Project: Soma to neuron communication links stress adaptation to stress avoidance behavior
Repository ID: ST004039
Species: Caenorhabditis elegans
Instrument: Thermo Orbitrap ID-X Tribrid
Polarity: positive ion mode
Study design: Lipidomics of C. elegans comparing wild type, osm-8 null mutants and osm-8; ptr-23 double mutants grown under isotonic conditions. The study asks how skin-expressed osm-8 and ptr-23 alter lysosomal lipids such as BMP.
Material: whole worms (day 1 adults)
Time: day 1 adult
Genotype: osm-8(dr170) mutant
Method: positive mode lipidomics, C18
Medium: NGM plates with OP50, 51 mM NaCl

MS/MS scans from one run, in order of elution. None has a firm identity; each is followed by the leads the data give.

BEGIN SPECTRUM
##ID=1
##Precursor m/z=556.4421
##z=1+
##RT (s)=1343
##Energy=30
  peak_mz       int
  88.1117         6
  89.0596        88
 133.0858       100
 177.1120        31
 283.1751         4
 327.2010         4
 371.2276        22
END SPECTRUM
Tentatively Octaethylene glycol monododecyl ether, CCCCCCCCCCCCOCCOCCOCCOCCOCCOCCOCCOCCO or a related isomer (C28H58O9, [M+NH4]+). Likely class: Organooxygen compounds.
Annotated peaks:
  89.0596 = C4H9O2+
  133.0858 = C6H13O3+
  177.1120 = C8H17O4+
  283.1751 = C12H27O7+
  327.2010 = C14H31O8+
  371.2276 = C16H35O9+ (C12H27N lost)
Candidates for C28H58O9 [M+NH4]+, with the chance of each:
  Octaethylene glycol monododecyl ether, CCCCCCCCCCCCOCCOCCOCCOCCOCCOCCOCCOCCO 70%
  something else 30%

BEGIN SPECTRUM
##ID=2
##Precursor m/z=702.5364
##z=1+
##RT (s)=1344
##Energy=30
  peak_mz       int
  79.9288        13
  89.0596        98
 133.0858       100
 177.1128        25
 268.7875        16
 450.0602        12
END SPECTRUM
Likely formula C35H72O12 ([M+NH4]+, ion C35H76NO12+). Likely class: Organooxygen compounds.
Annotated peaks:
  89.0596 = C4H9O2+
  133.0858 = C6H13O3+
  177.1128 = C8H17O4+
Candidates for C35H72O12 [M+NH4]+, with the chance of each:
  CCCCCCCCCCCCCOCCOCCOCCOCCOCCOCCOCCOCCOCCOCCOCCO 46%
  CC(C)CCCCCCCCCCOCCOCCOCCOCCOCCOCCOCCOCCOCCOCCOCCO 4%
  something else 50%

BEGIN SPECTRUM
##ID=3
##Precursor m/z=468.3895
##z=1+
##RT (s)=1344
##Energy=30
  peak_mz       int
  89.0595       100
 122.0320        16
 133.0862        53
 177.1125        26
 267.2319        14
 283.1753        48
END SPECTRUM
Likely formula C24H50O7 ([M+NH4]+, ion C24H54NO7+).
Annotated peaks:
  283.1753 = C12H27O7+ (C12H27N lost)
Candidates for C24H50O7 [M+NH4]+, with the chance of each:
  Hexaethylene glycol monododecyl ether, CCCCCCCCCCCCOCCOCCOCCOCCOCCOCCO 15%
  CCCCCCCCCCC(C)OCCOCCOCCOCCOCCOCCO (in silico) 5%
  CCCCCCCC(CCCC)OCCOCCOCCOCCOCCOCCO 4%
  something else 76%

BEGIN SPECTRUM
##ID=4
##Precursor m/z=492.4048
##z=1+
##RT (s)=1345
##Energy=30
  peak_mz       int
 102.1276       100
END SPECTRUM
Tentative composition C30H54NO4+.
Annotated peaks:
  102.1276 = C6H16N+

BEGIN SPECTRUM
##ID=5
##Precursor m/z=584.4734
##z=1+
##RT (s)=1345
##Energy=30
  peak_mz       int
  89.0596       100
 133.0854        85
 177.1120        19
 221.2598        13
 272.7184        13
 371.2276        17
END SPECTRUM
Tentatively CCCCCCCCCCCCCCOCCOCCOCCOCCOCCOCCOCCOCCO or a related isomer (C30H62O9, [M+NH4]+). Likely class: Organooxygen compounds.
Annotated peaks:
  89.0596 = C4H9O2+
  133.0854 = C6H13O3+
  177.1120 = C8H17O4+
  371.2276 = C16H35O9+
Candidates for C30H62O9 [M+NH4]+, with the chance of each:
  CCCCCCCCCCCCCCOCCOCCOCCOCCOCCOCCOCCOCCO 60%
  something else 40%

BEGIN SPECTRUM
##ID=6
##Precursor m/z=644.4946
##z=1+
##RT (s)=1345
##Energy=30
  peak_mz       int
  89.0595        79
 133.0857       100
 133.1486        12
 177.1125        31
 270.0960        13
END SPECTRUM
Tentatively CCCCCCCCCCCCOCCOCCOCCOCCOCCOCCOCCOCCOCCOCCO or a related isomer (C32H66O11, [M+NH4]+). Likely class: Organooxygen compounds.
Annotated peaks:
  89.0595 = C4H9O2+
  133.0857 = C6H13O3+
  177.1125 = C8H17O4+
Candidates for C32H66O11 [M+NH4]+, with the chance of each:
  CCCCCCCCCCCCOCCOCCOCCOCCOCCOCCOCCOCCOCCOCCO 52%
  CCCCCCOCCOCCOCCOCCOCCOCCOCCOCCOCCOCCOCCCCCC 10%
  something else 38%

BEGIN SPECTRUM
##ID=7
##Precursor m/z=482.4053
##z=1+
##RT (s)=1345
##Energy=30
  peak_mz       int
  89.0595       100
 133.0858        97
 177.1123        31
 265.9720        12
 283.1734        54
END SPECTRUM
Tentatively CCCCCCCCCCCCCOCCOCCOCCOCCOCCOCCO or a related isomer (C25H52O7, [M+NH4]+). Likely class: Organooxygen compounds.
Candidates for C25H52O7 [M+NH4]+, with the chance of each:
  CCCCCCCCCCCCCOCCOCCOCCOCCOCCOCCO 32%
  something else 68%

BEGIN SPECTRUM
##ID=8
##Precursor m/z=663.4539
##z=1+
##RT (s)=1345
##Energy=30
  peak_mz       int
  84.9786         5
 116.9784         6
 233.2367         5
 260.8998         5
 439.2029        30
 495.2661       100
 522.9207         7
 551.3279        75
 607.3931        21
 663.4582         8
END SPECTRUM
Likely Tris(2,4-di-tert-butylphenyl)phosphate, CC(C)(C)c1ccc(OP(=O)(Oc2ccc(C(C)(C)C)cc2C(C)(C)C)Oc2ccc(C(C)(C)C)cc2C(C)(C)C)c(C(C)(C)C)c1 (C42H63O4P, [M+H]+). Likely class: Organic phosphoric acids and derivatives.
Annotated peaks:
  439.2029 = C26H32O4P+
  495.2661 = C30H40O4P+ (C12H24 lost)
  551.3279 = C34H48O4P+ (C8H16 lost)
  663.4582 = C42H64O4P+ precursor
Candidates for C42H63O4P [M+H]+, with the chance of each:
  Tris(2,4-di-tert-butylphenyl)phosphate, CC(C)(C)c1ccc(OP(=O)(Oc2ccc(C(C)(C)C)cc2C(C)(C)C)Oc2ccc(C(C)(C)C)cc2C(C)(C)C)c(C(C)(C)C)c1 79%
  tris(3,5-ditert-butylphenyl) phosphate, CC(C)(C)c1cc(OP(=O)(Oc2cc(C(C)(C)C)cc(C(C)(C)C)c2)Oc2cc(C(C)(C)C)cc(C(C)(C)C)c2)cc(C(C)(C)C)c1 4%
  something else 17%

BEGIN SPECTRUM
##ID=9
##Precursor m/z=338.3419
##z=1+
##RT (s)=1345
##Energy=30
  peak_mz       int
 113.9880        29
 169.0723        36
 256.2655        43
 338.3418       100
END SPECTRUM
Ion formula C22H44NO+; adduct and structure open. This scan alone may not settle the call.

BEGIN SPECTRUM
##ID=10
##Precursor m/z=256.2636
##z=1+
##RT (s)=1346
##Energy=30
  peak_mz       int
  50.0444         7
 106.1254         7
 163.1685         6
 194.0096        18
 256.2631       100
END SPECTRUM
Tentative composition C16H34NO+. This scan alone may not settle the call.

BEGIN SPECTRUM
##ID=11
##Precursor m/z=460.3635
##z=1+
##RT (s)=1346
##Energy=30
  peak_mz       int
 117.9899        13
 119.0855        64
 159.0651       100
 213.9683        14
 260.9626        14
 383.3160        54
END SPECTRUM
Tentative composition C25H50NO6+.
Annotated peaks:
  119.0855 = C9H11+
  159.0651 = C7H11O4+
  383.3160 = C23H43O4+ (C2H7NO2 lost)

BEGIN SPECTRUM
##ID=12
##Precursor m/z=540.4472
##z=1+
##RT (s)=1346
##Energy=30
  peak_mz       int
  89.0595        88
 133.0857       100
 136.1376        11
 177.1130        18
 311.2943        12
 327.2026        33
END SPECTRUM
Tentatively CCCCCCCCCCCCCCOCCOCCOCCOCCOCCOCCOCCO or a related isomer (C28H58O8, [M+NH4]+).
Candidates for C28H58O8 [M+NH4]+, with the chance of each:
  CCCCCCCCCCCCCCOCCOCCOCCOCCOCCOCCOCCO 60%
  something else 40%

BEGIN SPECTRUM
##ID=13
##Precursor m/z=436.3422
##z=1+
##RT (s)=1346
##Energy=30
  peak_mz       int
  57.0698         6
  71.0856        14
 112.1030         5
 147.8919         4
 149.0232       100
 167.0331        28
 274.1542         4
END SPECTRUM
Likely formula C26H42O4 ([M+NH4]+, ion C26H46NO4+). Likely class: Benzene and substituted derivatives.
Annotated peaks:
  57.0698 = C4H9+
  71.0856 = C5H11+
  149.0232 = C8H5O3+
  167.0331 = C8H7O4+
Candidates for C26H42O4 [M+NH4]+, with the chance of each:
  Dinonyl phthalate, CCCCCCCCCOC(=O)c1ccccc1C(=O)OCCCCCCCCC 11%
  Octyl decyl phthalate, CCCCCCCCCCOC(=O)c1ccccc1C(=O)OCCCCCCCC 5%
  1-O-heptyl 2-O-undecyl benzene-1,2-dicarboxylate, CCCCCCCCCCCOC(=O)c1ccccc1C(=O)OCCCCCCC 4%
  bis(2-ethylheptyl) benzene-1,2-dicarboxylate, CCCCCC(CC)COC(=O)c1ccccc1C(=O)OCC(CC)CCCCC 3%
  something else 77%

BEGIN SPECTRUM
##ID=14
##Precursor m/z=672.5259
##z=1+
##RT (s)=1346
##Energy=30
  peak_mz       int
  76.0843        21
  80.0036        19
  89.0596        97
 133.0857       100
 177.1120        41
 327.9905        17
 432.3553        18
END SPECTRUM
Tentatively CCCCCCCCCCCCCCOCCOCCOCCOCCOCCOCCOCCOCCOCCOCCO or a related isomer (C34H70O11, [M+NH4]+). Likely class: Organooxygen compounds.
Annotated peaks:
  89.0596 = C4H9O2+
  133.0857 = C6H13O3+
  177.1120 = C8H17O4+
Candidates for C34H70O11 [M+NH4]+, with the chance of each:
  CCCCCCCCCCCCCCOCCOCCOCCOCCOCCOCCOCCOCCOCCOCCO 66%
  something else 34%

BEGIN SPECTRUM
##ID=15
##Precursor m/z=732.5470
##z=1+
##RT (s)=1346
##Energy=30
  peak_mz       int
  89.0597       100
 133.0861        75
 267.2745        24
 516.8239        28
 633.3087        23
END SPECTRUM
Likely formula C36H74O13 ([M+NH4]+, ion C36H78NO13+).
Annotated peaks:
  89.0597 = C4H9O2+
  133.0861 = C6H13O3+
Candidates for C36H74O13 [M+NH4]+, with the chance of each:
  CCCCCCCCCCCCOCCOCCOCCOCCOCCOCCOCCOCCOCCOCCOCCOCCO 26%
  something else 74%

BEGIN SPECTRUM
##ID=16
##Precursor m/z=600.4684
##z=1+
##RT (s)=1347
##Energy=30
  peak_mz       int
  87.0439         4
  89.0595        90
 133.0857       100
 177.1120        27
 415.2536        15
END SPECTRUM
Likely Polidocanol, CCCCCCCCCCCCOCCOCCOCCOCCOCCOCCOCCOCCOCCO or a close isomer (C30H62O10, [M+NH4]+). Likely class: Organooxygen compounds.
Annotated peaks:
  87.0439 = C4H7O2+
  89.0595 = C4H9O2+
  133.0857 = C6H13O3+
  177.1120 = C8H17O4+
  415.2536 = C18H39O10+ (C12H27N lost)
Candidates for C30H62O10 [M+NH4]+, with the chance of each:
  Polidocanol, CCCCCCCCCCCCOCCOCCOCCOCCOCCOCCOCCOCCOCCO 86%
  something else 14%

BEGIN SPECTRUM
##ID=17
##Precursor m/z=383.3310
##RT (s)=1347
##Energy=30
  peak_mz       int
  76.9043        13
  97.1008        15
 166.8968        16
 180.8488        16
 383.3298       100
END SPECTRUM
Tentative composition C27H43O+. This scan alone may not settle the call.

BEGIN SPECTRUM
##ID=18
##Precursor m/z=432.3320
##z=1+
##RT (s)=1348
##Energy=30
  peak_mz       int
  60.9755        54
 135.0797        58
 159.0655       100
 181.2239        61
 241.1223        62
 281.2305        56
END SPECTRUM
Tentative composition C23H46NO6+. This scan alone may not settle the call.

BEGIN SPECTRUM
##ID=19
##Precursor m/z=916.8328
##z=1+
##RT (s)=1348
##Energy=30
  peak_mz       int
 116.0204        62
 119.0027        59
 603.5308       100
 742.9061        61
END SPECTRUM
Ion formula C58H110NO6+; adduct and structure open. Some main peaks are unassigned, so the spectrum may be mixed.

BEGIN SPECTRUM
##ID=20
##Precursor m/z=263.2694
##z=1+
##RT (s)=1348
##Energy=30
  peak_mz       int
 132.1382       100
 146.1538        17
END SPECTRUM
Tentative composition C14H35N2O2+. This scan alone may not settle the call.
Annotated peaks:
  132.1382 = C7H18NO+ (C7H17NO lost)
  146.1538 = C8H20NO+ (C6H15NO lost)

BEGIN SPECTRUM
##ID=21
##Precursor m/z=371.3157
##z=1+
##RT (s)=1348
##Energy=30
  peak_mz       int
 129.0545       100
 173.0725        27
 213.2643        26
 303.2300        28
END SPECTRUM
Ion formula C22H43O4+; adduct and structure open. This scan alone may not settle the call.
Annotated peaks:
  129.0545 = C6H9O3+

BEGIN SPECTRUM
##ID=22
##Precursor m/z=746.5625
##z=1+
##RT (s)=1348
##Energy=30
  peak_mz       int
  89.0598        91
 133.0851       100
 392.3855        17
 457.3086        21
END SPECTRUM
Tentative composition C37H80NO13+.
Annotated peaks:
  89.0598 = C4H9O2+
  133.0851 = C6H13O3+
